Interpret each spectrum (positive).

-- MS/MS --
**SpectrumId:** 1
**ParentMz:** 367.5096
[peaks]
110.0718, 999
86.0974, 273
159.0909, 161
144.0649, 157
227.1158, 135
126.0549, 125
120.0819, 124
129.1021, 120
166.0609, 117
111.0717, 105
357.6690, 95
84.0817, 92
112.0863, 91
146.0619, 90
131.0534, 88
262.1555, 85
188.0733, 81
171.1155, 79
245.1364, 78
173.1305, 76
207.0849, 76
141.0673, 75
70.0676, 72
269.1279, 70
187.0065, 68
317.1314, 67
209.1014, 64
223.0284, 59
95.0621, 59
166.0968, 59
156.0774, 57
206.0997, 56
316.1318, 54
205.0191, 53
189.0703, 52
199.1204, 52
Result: Small ions: 166.0609 C7H8N3O2+, 156.0774 C6H10N3O2+, 129.1021 C6H13N2O+, 126.0549 C6H8NO2+, 110.0718 C5H8N3+. Possible markers: 110.0718 (histidine immonium). Observed at 165 s.

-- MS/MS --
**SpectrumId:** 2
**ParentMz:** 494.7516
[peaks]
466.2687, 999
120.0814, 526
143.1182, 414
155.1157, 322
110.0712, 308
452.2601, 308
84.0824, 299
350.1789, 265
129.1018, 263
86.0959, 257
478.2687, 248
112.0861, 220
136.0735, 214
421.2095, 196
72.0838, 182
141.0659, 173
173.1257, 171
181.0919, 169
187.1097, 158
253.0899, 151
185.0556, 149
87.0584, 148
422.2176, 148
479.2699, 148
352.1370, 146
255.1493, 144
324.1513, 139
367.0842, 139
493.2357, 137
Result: Small ions: 143.1182 C7H15N2O+, 141.0659 C6H9N2O2+, 120.0814 C8H10N+, 110.0712 C5H8N3+. Possible markers: 120.0814 (phenylalanine immonium), 110.0712 (histidine immonium). Observed at 167 s.

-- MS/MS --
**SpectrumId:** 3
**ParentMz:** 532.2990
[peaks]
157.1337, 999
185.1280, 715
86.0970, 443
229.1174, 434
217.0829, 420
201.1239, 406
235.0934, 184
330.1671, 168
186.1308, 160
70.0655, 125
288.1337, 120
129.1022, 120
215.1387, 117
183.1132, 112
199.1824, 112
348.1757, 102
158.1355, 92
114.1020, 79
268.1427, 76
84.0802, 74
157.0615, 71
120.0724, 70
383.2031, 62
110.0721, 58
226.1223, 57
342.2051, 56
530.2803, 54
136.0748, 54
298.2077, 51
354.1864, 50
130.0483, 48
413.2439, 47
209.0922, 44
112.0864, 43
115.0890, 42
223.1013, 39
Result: Best ion formula, uncertain: C23H42N5O9+. This spectrum alone may not be enough to confirm it. (p = 0.65). Observed at 171 s.
Annotated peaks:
383.2031 C15H31N2O9+
354.1864 C13H28N3O8+
348.1757 C14H26N3O7+
330.1671 C14H24N3O6+
298.2077 C10H28N5O5+
288.1337 C15H18N3O3+
235.0934 C8H15N2O6+
229.1174 C8H15N5O3+•
226.1223 C15H16NO+
217.0829 C8H13N2O5+
215.1387 C10H19N2O3+
209.0922 C10H13N2O3+
201.1239 C9H17N2O3+
185.1280 C9H17N2O2+
183.1132 C9H15N2O2+
157.1337 C8H17N2O+
157.0615 C6H9N2O3+
129.1022 C6H13N2O+
114.1020 C5H12N3+
112.0864 C5H10N3+
110.0721 C5H8N3+
86.0970 C5H12N+
84.0802 C5H10N+
70.0655 C4H8N+

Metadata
Species: Homo sapiens
Instrument: maXis
Preparation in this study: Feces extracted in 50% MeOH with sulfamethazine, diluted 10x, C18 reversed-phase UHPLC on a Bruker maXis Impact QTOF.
Method: C18 RP-UHPLC, Bruker maXis Impact
Material: feces
Treatment: with buffer
Extract: 50% methanol
Clinical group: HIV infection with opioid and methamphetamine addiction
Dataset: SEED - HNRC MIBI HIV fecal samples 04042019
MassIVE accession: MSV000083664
